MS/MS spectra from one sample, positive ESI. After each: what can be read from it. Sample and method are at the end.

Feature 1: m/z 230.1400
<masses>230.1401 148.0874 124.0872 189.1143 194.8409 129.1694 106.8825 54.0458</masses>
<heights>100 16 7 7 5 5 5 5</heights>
<ann>"precursor" "C8H10N3+" "C6H10N3+" "C10H13N4+" "" "" "" ""</ann>
Identity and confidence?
Composition C12H16N5+; not identified further. A better scan would help confirm this. It comes off at 7.0 min.

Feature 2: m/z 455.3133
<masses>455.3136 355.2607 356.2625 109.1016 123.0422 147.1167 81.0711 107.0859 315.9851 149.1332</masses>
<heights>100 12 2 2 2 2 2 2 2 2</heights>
<ann>"precursor" "C22H36NaO2+" "" "C8H13+" "C5H8NaO2+" "C11H15+" "" "C8H11+" "" "C11H17+"</ann>
Identity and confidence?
Ion C27H44NaO4+, likely [M+Na]+ of C27H44O4; structure open. It comes off at 7.3 min.

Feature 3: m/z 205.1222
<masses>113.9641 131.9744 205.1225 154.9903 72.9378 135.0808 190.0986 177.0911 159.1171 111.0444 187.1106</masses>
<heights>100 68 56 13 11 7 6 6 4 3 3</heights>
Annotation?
Reads as inorganic or metal-containing ion. It comes off at 7.4 min.

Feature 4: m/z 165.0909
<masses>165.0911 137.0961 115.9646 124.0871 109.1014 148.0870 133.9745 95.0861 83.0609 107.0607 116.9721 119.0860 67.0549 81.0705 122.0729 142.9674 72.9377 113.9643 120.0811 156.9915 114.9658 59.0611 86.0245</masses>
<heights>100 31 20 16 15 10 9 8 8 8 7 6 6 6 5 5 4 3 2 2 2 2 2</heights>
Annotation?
Ion formula probably C10H13O2+. It comes off at 7.0 min.

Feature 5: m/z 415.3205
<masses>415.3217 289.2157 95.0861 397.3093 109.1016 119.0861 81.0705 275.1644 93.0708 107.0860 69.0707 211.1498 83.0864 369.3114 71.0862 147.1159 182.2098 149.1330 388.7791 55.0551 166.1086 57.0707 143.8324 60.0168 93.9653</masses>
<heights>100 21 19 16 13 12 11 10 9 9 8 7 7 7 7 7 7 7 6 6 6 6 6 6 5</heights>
<ann>"precursor" "" "C7H11+" "" "C8H13+" "C9H11+" "C6H9+" "C17H23O3+" "C7H9+" "C8H11+" "C5H9+" "" "C6H11+" "" "C5H11+" "" "" "C11H17+" "" "C4H7+" "" "C4H9+" "" "" ""</ann>
Best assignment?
Composition C27H43O3+; not identified further. It comes off at 7.1 min.
Chance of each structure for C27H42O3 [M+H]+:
13% 5alpha,9alpha-epidioxy-cholesta-6,8(14)-dien-3beta-ol, CC(C)CCCC(C)C1CCC2=C3C=CC45CC(O)CCC4(C)C3(CCC21C)OO5
8% CC(C)CCCC1C(=O)OCC23CC=C4C(CCC5CC(O)CCC45C)C2CCC13
7% delta7-Dafachronic acid, CC(CCCC(C)C1CCC2C3=CCC4CC(=O)CCC4(C)C3CCC21C)C(=O)O
4% CC(C)CCCC(C)C1CCC2C3C(=O)C(=O)C4=CC(O)CCC4(C)C3CCC12C
68% none of these

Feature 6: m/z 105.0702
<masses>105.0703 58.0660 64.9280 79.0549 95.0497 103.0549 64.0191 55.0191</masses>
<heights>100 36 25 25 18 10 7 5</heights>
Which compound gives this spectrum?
Composition C8H9+; not identified further. It comes off at 7.3 min.

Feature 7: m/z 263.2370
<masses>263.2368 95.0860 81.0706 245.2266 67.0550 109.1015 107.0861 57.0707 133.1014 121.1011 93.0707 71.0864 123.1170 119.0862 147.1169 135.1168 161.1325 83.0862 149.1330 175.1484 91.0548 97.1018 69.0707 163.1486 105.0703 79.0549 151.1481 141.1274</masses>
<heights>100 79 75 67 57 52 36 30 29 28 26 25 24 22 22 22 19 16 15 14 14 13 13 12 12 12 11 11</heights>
<ann>"precursor" "C7H11+" "C6H9+" "C18H29+" "C5H7+" "C8H13+" "C8H11+" "C4H9+" "C10H13+" "C9H13+" "C7H9+" "C5H11+" "C9H15+" "C9H11+" "C11H15+" "C10H15+" "C12H17+" "C6H11+" "C11H17+" "C13H19+" "C7H7+" "C7H13+" "C5H9+" "C12H19+" "C8H9+" "C6H7+" "C11H19+" "C9H17O+"</ann>
Which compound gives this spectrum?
Composition C18H31O+; not identified further. Likely class: Fatty Acyls. It comes off at 7.1 min.

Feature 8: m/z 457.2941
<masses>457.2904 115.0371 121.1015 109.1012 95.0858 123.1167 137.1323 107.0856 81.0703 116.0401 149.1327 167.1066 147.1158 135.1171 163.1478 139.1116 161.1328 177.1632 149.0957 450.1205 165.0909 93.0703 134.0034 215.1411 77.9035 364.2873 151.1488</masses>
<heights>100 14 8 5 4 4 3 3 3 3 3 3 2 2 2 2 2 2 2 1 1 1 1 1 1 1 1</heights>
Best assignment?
Low-mass fragments fit 161.1328 C12H17+, 151.1488 C11H19+, 149.1327 C11H17+, 139.1116 C9H15O+, 137.1323 C10H17+, 135.1171 C10H15+, 123.1167 C9H15+, 121.1015 C9H13+, 109.1012 C8H13+, 107.0856 C8H11+, 95.0858 C7H11+, 93.0703 C7H9+, 81.0703 C6H9+. It comes off at 7.0 min.

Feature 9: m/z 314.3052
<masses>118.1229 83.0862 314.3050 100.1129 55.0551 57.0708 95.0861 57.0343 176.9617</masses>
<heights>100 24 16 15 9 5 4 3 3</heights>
<ann>"C6H16NO+" "C6H11+" "precursor" "C6H14N+" "C4H7+" "C4H9+" "" "" ""</ann>
Identity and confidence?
Ion formula probably C19H40NO2+. It comes off at 7.0 min.

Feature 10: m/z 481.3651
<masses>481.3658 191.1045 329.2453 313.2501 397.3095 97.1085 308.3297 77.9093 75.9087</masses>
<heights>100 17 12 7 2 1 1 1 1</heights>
<ann>"precursor" "C10H16NaO2+" "C20H34NaO2+" "C20H34NaO+" "" "" "" "" ""</ann>
What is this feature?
Ion C30H50NaO3+, likely [M+Na]+ of C30H50O3; structure open. It comes off at 7.3 min.

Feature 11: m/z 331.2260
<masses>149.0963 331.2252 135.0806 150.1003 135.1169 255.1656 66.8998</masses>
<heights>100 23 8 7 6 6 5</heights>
<ann>"C10H13O+" "precursor" "C9H11O+" "" "C10H15+" "" ""</ann>
Identity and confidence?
Ion formula probably C21H31O3+. It comes off at 7.0 min.
Chance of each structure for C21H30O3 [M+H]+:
5% Totarol-19-Carboxylic Acid, Methyl Ester, COC(=O)C1(C)CCCC2(C)c3ccc(O)c(C(C)C)c3CCC12
4% COC(=O)C1(C)CCCC2(C)Oc3ccc(C(C)C)cc3CCC21
4% COC(=O)C1(C)CCCC2(C)c3cc(O)c(C(C)C)cc3CCC12
87% none of these

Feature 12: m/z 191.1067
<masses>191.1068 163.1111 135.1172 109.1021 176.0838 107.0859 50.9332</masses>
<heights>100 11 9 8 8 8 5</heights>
<ann>"precursor" "" "C10H15+" "C8H13+" "C11H12O2+•" "C8H11+" ""</ann>
Which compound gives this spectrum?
Composition C12H15O2+; not identified further. It comes off at 7.3 min.
Chance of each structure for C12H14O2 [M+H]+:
12% C=C(C)CC1=CC(=O)C(C)=C(C)C1=O
7% O=CC1=CC2CCCC2C2CC12C=O
4% 2,4,6,7-tetramethyl-1-benzofuran-3-one, Cc1cc(C)c2c(c1C)OC(C)C2=O
3% 2-cyclopentyl-6-methylcyclohexa-2,5-diene-1,4-dione, CC1=CC(=O)C=C(C2CCCC2)C1=O
74% none of these

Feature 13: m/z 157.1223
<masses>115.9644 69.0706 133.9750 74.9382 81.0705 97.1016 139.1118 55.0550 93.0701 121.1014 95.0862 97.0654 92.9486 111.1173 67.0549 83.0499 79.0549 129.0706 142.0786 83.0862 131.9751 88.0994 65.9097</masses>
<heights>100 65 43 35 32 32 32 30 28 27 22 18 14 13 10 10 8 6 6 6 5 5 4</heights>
<ann>"" "C5H9+" "" "" "C6H9+" "C7H13+" "C9H15O+" "C4H7+" "C7H9+" "C9H13+" "C7H11+" "C6H9O+" "" "C8H15+" "C5H7+" "C5H7O+" "C6H7+" "" "" "C6H11+" "" "" ""</ann>
Best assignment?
Composition C9H17O2+; not identified further. Likely class: Lactones. A better scan would help confirm this. It comes off at 7.0 min.
Chance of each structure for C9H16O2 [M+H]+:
32% Delta-nonalactone, CCCCC1CCCC(=O)O1
8% -Nonanolactone, CCCCCC1CCC(=O)O1
7% 3-Methyl-4-octanolide, CCCCC1OC(=O)CC1C
3% 4-hexyloxetan-2-one, CCCCCCC1CC(=O)O1
50% none of these

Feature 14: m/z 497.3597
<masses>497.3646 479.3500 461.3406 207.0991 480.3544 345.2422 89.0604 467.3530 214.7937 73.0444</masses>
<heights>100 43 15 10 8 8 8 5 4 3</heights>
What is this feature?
Neutral losses: H2O to 479.3500, 2 H2O to 461.3406. Ranked ion formulas (unconfirmed): C30H50NaO4+, score 0.77. Top candidate: [M+Na]+ of C30H50O4. Under C30H50NaO4+: assigned ions: 479.3500 C30H48NaO3+, 345.2422 C22H33O3+, 207.0991 C10H16NaO3+. It comes off at 7.1 min.

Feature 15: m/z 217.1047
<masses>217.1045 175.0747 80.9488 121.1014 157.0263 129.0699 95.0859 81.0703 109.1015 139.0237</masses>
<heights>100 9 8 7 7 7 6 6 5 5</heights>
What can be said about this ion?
Reads as inorganic or metal-containing ion. A better scan would help confirm this. It comes off at 7.1 min.

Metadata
Organism or sample type: Rattus norvegicus
MS platform: Q Exactive
This injection: extract: methanol-water methanol-water (1:1); method: C18 reverse phase, positive mode, Q Exactive; treatment: prebiotic diet (GOS and polydextrose); material: feces; sleep: ad libitum; time: time point 3; latitude and longitude as deposited: 42.06 N, 87.67 W; strain: Sprague Dawley
Title: ONR Primary - Stool and Plasma
Tags: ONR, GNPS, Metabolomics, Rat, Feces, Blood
